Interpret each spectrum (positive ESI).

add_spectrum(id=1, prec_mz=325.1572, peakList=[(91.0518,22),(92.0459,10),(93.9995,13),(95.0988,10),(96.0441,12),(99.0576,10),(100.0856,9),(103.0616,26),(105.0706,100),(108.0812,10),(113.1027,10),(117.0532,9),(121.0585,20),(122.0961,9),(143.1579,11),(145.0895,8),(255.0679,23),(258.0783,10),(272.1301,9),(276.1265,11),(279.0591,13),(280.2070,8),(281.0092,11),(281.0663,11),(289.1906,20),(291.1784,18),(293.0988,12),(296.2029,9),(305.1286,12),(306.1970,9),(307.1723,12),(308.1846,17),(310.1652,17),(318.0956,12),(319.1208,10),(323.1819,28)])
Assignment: Fragments with one fitting formula: 117.0532 C5H9O3+. Formula candidates: C19H21N2O3+ (35% of fragment height). RT 14.7 min.

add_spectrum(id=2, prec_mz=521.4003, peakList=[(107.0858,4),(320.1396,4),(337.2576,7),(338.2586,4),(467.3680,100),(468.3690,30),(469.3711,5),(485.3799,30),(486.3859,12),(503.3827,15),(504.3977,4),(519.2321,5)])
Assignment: Mass differences fit 2 H2O to 485.3799, 3 H2O to 467.3680. Best ion formula, uncertain: C30H53N2O5+. RT 14.7 min.

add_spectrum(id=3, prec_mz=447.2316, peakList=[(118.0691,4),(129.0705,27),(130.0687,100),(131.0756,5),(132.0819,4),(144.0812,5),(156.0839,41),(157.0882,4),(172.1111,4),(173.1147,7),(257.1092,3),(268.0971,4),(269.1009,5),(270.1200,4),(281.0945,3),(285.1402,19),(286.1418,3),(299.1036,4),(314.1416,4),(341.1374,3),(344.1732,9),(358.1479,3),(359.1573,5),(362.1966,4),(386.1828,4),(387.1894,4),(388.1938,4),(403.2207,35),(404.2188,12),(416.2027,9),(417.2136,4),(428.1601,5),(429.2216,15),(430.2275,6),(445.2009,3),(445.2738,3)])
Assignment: Mass differences fit H2O to 429.2216. Formula candidates: C24H35N2O4S+ (88% of fragment height). RT 14.8 min.

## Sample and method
Source: Micromonospora craterilacus
Acquired on: micrOTOF-Q II
Preparation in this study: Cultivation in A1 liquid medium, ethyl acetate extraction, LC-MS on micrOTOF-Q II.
Sample: medium: A1 liquid medium; material: culture extract; extract: ethyl acetate
Data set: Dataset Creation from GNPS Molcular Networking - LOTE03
